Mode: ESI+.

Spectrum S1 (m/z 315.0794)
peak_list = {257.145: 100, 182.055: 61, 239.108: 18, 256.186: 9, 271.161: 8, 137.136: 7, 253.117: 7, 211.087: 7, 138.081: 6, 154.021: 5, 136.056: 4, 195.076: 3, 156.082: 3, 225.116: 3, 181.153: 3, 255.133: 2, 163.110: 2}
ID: The ion is C10H16N2NaO8+. A better scan would help confirm this. Some main peaks are unassigned, so the spectrum may be mixed. It comes off at 233 s.

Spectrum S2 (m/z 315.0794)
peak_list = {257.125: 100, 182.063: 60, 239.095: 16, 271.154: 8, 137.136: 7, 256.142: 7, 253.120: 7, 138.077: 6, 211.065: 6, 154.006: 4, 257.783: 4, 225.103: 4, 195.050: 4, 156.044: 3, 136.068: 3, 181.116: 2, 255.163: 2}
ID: Best ion formula, uncertain: C10H16N2NaO8+. A better scan would help confirm this. Some main peaks are unassigned, so the spectrum may be mixed. It comes off at 236 s.

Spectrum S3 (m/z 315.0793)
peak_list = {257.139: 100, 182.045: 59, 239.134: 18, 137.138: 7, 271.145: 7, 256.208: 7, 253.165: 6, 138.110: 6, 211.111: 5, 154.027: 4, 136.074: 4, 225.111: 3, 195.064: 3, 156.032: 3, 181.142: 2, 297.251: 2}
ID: The ion is C10H16N2NaO8+. A better scan would help confirm this. Some main peaks are unassigned, so the spectrum may be mixed. It comes off at 234 s.

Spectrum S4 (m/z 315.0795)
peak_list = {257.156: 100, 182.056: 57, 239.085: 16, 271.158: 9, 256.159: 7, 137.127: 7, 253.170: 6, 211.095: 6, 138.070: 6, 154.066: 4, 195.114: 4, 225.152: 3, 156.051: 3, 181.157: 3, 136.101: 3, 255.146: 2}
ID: The ion is C10H16N2NaO8+. A better scan would help confirm this. Some main peaks are unassigned, so the spectrum may be mixed. It comes off at 231 s.

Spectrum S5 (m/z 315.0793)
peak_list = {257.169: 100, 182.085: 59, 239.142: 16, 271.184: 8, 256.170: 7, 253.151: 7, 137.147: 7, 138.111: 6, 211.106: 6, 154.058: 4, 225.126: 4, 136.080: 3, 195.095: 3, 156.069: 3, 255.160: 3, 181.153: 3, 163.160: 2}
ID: The ion is C10H16N2NaO8+. A better scan would help confirm this. Some main peaks are unassigned, so the spectrum may be mixed. It comes off at 237 s.

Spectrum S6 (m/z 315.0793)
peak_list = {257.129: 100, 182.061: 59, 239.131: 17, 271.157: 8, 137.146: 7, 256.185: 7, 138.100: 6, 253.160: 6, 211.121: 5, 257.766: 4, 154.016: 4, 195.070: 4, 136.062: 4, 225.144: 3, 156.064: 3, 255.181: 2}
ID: The ion is C10H16N2NaO8+. A better scan would help confirm this. Some main peaks are unassigned, so the spectrum may be mixed. It comes off at 239 s.

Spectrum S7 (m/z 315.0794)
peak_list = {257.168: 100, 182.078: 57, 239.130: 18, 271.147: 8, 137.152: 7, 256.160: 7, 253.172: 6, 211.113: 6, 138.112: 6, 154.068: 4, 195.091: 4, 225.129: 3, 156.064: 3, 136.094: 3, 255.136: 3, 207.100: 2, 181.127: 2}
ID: The ion is C10H16N2NaO8+. A better scan would help confirm this. Some main peaks are unassigned, so the spectrum may be mixed. It comes off at 231 s.

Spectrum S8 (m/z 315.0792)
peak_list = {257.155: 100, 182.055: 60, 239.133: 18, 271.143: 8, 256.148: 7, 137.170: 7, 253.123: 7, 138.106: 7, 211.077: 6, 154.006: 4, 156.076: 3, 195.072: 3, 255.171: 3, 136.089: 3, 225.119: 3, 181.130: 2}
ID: The ion is C10H16N2NaO8+. A better scan would help confirm this. Some main peaks are unassigned, so the spectrum may be mixed. It comes off at 228 s.

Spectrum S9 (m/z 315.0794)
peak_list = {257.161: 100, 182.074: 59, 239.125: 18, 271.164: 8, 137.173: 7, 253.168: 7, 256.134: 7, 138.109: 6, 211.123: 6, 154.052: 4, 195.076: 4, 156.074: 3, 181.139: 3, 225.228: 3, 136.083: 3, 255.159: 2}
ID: Best ion formula, uncertain: C10H16N2NaO8+. A better scan would help confirm this. Some main peaks are unassigned, so the spectrum may be mixed. It comes off at 238 s.

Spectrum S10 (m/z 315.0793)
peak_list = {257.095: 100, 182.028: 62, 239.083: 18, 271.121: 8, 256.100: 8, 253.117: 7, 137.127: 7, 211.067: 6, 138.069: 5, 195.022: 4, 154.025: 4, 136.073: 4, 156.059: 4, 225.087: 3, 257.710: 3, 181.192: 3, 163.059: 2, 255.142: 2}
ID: Best ion formula, uncertain: C10H16N2NaO8+. A better scan would help confirm this. Some main peaks are unassigned, so the spectrum may be mixed. It comes off at 232 s.

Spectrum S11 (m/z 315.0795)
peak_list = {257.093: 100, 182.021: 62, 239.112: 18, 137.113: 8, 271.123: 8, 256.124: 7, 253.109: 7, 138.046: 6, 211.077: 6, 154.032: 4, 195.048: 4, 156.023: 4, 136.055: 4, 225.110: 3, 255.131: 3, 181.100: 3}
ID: Best ion formula, uncertain: C10H16N2NaO8+. A better scan would help confirm this. Some main peaks are unassigned, so the spectrum may be mixed. It comes off at 229 s.

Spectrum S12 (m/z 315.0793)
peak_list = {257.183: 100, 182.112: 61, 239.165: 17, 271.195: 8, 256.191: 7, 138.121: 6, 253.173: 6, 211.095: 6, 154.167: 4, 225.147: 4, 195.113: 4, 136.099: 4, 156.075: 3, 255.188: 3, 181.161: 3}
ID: The ion is C10H16N2NaO8+. A better scan would help confirm this. Some main peaks are unassigned, so the spectrum may be mixed. It comes off at 235 s.

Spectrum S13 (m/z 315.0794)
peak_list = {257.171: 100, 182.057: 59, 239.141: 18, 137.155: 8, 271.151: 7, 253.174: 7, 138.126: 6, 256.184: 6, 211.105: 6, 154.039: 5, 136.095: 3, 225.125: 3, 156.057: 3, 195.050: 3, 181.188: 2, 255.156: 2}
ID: Best ion formula, uncertain: C10H16N2NaO8+. A better scan would help confirm this. Some main peaks are unassigned, so the spectrum may be mixed. It comes off at 241 s.

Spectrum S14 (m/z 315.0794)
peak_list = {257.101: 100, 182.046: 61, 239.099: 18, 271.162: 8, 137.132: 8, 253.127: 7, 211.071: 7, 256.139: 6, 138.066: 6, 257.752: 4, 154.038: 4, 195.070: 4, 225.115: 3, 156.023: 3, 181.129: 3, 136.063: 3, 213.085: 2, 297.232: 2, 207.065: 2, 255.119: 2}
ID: The ion is C10H16N2NaO8+. A better scan would help confirm this. Some main peaks are unassigned, so the spectrum may be mixed. It comes off at 240 s.

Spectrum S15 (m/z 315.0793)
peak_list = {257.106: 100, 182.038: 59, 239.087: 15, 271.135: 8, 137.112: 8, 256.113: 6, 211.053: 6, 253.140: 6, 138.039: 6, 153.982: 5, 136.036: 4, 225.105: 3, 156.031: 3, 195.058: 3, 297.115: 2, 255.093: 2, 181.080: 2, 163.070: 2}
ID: Best ion formula, uncertain: C10H16N2NaO8+. A better scan would help confirm this. Some main peaks are unassigned, so the spectrum may be mixed. It comes off at 230 s.

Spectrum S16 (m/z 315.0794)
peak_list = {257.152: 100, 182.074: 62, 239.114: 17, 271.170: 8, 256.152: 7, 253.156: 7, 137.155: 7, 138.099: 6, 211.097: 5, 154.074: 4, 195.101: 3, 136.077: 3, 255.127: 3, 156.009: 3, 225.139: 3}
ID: Best ion formula, uncertain: C10H16N2NaO8+. A better scan would help confirm this. Some main peaks are unassigned, so the spectrum may be mixed. It comes off at 242 s.

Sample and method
Sample origin: Homo sapiens
Acquired on: LTQ Orbitrap Velos (Thermo Scientific)
Material: maternal plasma
Project: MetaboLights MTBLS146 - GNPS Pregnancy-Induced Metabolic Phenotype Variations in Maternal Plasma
Keywords: Homo sapiens
Repository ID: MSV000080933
